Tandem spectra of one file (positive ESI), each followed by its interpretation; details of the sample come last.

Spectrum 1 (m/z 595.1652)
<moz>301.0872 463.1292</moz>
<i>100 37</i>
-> Ion formula probably C27H31O15+. Estimated probability 0.90. Retention time: 2830 s. CE 35.
Assigned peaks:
301.0872: C20H13O3+
Structure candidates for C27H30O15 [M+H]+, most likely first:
Scoparin 2''-xyloside, COc1cc(-c2cc(=O)c3c(O)cc(O)c(C4OC(CO)C(O)C(O)C4OC4OCC(O)C(O)C4O)c3o2)ccc1O, p=0.09
COc1cc(O)c2c(=O)cc(-c3ccc(O)c(O)c3)oc2c1C1OC(CO)C(O)C(O)C1OC1OC(CO)C(O)C1O, p=0.03
other, p=0.88

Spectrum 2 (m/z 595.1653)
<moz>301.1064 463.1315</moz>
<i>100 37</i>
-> Ion formula C27H31O15+; adduct and structure open. A better scan would help confirm this. Estimated probability 0.97. Retention time: 2823 s. CE 35.
Assigned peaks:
301.1064: C17H17O5+

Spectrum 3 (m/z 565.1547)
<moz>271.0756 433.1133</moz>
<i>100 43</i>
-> Ion formula probably C26H29O14+. Estimated probability 0.89. Retention time: 2820 s. CE 35.
Assigned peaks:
271.0756: C19H11O2+
433.1133: C21H21O10+

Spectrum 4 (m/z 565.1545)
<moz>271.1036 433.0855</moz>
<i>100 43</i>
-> Ion formula probably C26H29O14+. A better scan would help confirm this. Estimated probability 0.88. Retention time: 2827 s. CE 35.
Assigned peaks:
271.1036: C9H19O9+
Structure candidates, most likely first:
Apiin, O=c1cc(-c2ccc(O)cc2)oc2cc(OC3OC(CO)C(O)C(O)C3OC3OCC(O)(CO)C3O)cc(O)c12 as [M+H]+, p=0.24
Pelargonidin 3-lathyroside, OCC1OC(Oc2cc3c(O)cc(O)cc3[o+]c2-c2ccc(O)cc2)C(OC2OCC(O)C(O)C2O)C(O)C1O as [M]+, p=0.04
other, p=0.72

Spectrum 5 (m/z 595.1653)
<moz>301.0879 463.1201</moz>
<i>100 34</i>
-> Ion formula probably C27H31O15+. A better scan would help confirm this. Retention time: 2827 s. CE 35.

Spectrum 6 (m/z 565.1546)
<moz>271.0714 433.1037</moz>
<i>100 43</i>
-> Ion formula probably C26H29O14+. A better scan would help confirm this. Some main peaks are unassigned, so the spectrum may be mixed. Retention time: 2821 s. CE 35.

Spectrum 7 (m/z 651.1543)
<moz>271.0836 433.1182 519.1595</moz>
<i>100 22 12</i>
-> Ranked ion formulas (unconfirmed): C23H32N4O16P+ 0.12. Retention time: 2825 s. CE 35.

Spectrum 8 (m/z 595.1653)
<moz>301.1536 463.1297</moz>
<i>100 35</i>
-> Ion formula probably C27H31O15+. A better scan would help confirm this. Some main peaks are unassigned, so the spectrum may be mixed. Retention time: 2821 s. CE 35.

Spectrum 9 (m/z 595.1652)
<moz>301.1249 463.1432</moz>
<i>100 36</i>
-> Ion formula probably C27H31O15+. A better scan would help confirm this. Retention time: 2828 s. CE 35.

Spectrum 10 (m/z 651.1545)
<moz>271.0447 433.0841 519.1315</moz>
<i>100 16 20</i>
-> Ranked ion formulas (unconfirmed): C27H32NaO17+ 0.13. Retention time: 2831 s. CE 35.

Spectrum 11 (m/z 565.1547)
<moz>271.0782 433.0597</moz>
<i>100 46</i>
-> Ion formula C26H29O14+; adduct and structure open. A better scan would help confirm this. Some main peaks are unassigned, so the spectrum may be mixed. Retention time: 2832 s. CE 35.

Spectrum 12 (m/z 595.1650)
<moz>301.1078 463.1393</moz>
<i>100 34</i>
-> Ion formula probably C27H31O15+. Estimated probability 0.89. Retention time: 2832 s. CE 35.
Assigned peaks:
301.1078: C17H17O5+
463.1393: C26H23O8+

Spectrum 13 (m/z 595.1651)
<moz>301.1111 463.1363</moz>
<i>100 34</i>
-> Ion formula C27H31O15+; adduct and structure open. A better scan would help confirm this. Retention time: 2824 s. CE 35.

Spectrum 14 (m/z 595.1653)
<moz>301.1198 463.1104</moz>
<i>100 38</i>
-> Ion formula probably C27H31O15+. A better scan would help confirm this. Retention time: 2820 s. CE 35.

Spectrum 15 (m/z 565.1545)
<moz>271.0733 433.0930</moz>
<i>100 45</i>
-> Ion formula probably C26H29O14+. A better scan would help confirm this. Retention time: 2826 s. CE 35.

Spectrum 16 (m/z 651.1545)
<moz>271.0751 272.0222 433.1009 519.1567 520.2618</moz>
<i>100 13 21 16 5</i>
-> Ranked ion formulas (unconfirmed): C23H32N4O16P+ 0.25. Retention time: 2827 s. CE 35.

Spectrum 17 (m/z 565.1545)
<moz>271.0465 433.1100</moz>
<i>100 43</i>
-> Ion formula C26H29O14+; adduct and structure open. A better scan would help confirm this. Retention time: 2830 s. CE 35.

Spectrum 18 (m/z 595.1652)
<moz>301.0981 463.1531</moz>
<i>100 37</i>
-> Ion formula C27H31O15+; adduct and structure open. A better scan would help confirm this. Some main peaks are unassigned, so the spectrum may be mixed. Retention time: 2826 s. CE 35.

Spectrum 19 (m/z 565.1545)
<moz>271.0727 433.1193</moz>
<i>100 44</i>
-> Ion formula probably C26H29O14+. A better scan would help confirm this. Retention time: 2824 s. CE 35.

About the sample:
Listed for the study as a whole: Petroselinum crispum, blank sample
MS platform: LTQ-FT (Thermo Fisher Scientific)
Run details: tissue: shoot; cultivar: Paramount; organism: Petroselinum crispum
Title: LC-MS analysis of parsley
Accession: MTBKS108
